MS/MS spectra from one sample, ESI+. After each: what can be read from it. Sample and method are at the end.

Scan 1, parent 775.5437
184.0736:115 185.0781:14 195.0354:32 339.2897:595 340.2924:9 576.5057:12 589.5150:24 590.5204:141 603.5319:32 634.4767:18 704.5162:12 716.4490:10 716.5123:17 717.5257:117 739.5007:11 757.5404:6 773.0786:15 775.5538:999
Tentative composition C42H80O10P+. Retention time: 336 s.
Fragment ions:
184.0736 C9H12O4+•
339.2897 C21H39O3+
775.5538 C42H80O10P+ precursor

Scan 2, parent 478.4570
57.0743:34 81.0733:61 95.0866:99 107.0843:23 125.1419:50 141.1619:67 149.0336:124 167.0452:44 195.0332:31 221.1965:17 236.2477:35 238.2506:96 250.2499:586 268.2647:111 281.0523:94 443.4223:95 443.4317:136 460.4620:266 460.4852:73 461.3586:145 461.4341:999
Losses from the precursor: NH3 to 461.4341. Small ions: 95.0866 C7H11+. Retention time: 355 s.

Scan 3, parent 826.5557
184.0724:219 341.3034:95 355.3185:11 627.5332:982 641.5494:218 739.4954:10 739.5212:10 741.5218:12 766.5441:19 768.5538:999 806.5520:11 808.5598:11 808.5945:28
C45H81NO10P+; most likely C45H80NO10P as [M+H]+. No structure assigned. A better scan would help confirm this. (p = 0.82). Retention time: 364 s.
Fragment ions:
184.0724 C9H12O4+•
627.5332 C41H71O4+ (C4H10NO6P lost)
641.5494 C42H73O4+ (C3H8NO6P lost)
768.5538 C43H79NO8P+ (C2H2O2 lost)

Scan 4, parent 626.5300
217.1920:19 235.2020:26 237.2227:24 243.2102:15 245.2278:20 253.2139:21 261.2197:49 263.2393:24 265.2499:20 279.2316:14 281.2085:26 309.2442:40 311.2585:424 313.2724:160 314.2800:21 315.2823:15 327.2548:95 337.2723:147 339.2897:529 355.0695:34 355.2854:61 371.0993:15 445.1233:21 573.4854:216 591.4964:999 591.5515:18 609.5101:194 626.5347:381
Tentative composition C37H72NO6+. Retention time: 366 s.
Fragment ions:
311.2585 C19H35O3+
327.2548 C19H35O4+
337.2723 C21H37O3+
339.2897 C21H39O3+
355.2854 C21H39O4+
573.4854 C37H65O4+ (2 H2O + NH3 lost)
591.4964 C37H67O5+ (H2O + NH3 lost)
609.5101 C37H69O6+ (NH3 lost)
626.5347 C37H72NO6+ precursor

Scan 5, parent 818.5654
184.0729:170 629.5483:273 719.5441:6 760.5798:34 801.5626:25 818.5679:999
Tentative composition C47H81NO8P+. (p = 0.51). Retention time: 367 s.
Fragment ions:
184.0729 C5H15NO4P+
818.5679 C47H81NO8P+ precursor

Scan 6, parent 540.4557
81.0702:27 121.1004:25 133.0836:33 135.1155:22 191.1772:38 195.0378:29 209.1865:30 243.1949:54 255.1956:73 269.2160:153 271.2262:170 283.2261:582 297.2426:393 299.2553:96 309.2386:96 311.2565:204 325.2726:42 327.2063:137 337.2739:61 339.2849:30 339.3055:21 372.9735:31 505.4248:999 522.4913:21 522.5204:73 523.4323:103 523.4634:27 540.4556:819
Losses from the precursor: NH3 to 523.4323, H2O + NH3 to 505.4248. Retention time: 370 s.

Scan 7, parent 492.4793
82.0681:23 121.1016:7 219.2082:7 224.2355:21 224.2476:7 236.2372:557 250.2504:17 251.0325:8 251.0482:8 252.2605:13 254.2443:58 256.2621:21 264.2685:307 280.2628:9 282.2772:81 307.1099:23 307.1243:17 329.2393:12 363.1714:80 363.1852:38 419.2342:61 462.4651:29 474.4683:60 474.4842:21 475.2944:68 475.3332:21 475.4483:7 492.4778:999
Candidate ion formulas, none certain: C32H62NO2+ (37% of fragment height). If C32H62NO2+: fragments: 474.4683 C32H60NO+, 462.4651 C31H60NO+, 264.2685 C18H34N+, 236.2372 C16H30N+. Retention time: 378 s.

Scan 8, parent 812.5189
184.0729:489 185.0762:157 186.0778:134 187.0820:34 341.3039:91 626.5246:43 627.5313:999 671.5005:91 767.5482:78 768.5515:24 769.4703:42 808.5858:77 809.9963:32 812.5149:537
Tentative composition C45H76NNaO8P+. Class: Glycerophospholipids. Another ion of the same compound would help confirm this. (p = 0.87). Retention time: 390 s.
Fragment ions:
341.3039 C21H41O3+
812.5149 C45H76NNaO8P+ precursor

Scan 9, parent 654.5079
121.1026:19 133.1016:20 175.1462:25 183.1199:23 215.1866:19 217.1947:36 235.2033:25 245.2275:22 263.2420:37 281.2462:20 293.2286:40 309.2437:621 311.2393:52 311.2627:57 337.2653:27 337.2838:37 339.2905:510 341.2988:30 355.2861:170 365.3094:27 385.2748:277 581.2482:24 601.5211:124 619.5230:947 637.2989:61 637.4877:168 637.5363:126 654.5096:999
Tentative composition C41H68NO5+. The call may need more than this one scan. (p = 0.58). Retention time: 401 s.
Fragment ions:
293.2286 C22H29+
309.2437 C19H33O3+
311.2393 C22H31O+
339.2905 C21H39O3+
355.2861 C21H39O4+
385.2748 C25H37O3+
637.4877 C41H65O5+ (NH3 lost)
654.5096 C41H68NO5+ precursor

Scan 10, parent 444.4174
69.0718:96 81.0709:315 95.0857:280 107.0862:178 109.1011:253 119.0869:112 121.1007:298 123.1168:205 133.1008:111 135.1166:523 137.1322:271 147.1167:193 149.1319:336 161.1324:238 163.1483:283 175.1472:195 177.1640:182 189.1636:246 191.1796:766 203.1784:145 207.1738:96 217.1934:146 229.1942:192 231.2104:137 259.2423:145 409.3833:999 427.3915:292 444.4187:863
C30H54NO+; most likely C30H50O as [M+NH4]+. No structure assigned. (p = 0.86). Retention time: 406 s.
Fragment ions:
81.0709 C6H9+
95.0857 C7H11+
107.0862 C8H11+
109.1011 C8H13+
119.0869 C9H11+
121.1007 C9H13+
123.1168 C9H15+
133.1008 C10H13+
135.1166 C10H15+
137.1322 C10H17+
147.1167 C11H15+
149.1319 C11H17+
161.1324 C12H17+
163.1483 C12H19+
177.1640 C13H21+
189.1636 C14H21+
191.1796 C14H23+
207.1738 C14H23O+
229.1942 C17H25+
231.2104 C17H27+
259.2423 C19H31+ (C11H23NO lost)
409.3833 C30H49+ (H2O + NH3 lost)
444.4187 C30H54NO+ precursor

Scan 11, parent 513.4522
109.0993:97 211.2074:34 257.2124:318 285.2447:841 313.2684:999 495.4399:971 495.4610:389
Composition C31H61O5+; not identified further. (p = 1.00). Retention time: 408 s.
Fragment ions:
257.2124 C15H29O3+
285.2447 C17H33O3+
495.4399 C31H59O4+ (H2O lost)

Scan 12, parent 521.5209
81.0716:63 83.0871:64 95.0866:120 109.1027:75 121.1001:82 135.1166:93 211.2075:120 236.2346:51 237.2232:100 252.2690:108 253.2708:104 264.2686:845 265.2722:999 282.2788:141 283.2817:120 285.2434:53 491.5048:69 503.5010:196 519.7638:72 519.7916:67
Small ions: 109.1027 C8H13+, 95.0866 C7H11+. Retention time: 416 s.

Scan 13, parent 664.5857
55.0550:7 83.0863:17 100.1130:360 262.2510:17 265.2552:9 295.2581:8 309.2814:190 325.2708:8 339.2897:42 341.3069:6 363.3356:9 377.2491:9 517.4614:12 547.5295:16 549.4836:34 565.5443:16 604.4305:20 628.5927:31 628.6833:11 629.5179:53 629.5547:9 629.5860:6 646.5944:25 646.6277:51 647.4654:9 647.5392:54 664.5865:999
Tentative composition C41H78NO5+. (p = 0.79). Retention time: 425 s.
Fragment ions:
83.0863 C6H11+
309.2814 C20H37O2+
339.2897 C21H39O3+
547.5295 C40H67+ (CH11NO5 lost)
664.5865 C41H78NO5+ precursor

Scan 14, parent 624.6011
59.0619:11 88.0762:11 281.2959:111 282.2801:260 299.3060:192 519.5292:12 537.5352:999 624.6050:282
Candidate ion formulas, none certain: C38H78N3O3+ (96% of fragment height). Retention time: 432 s.

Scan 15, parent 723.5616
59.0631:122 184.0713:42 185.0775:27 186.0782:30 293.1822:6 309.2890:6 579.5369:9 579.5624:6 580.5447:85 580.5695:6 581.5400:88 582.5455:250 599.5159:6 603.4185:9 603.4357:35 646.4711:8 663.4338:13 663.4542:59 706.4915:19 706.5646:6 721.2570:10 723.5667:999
Tentative composition C45H75N2O5+. Another ion of the same compound would help confirm this. Retention time: 437 s.

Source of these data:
Organism or sample type: Homo sapiens
Sample metadata: material: cultured liver cells; method: positive mode QTOF; strain: Huh-7
Project: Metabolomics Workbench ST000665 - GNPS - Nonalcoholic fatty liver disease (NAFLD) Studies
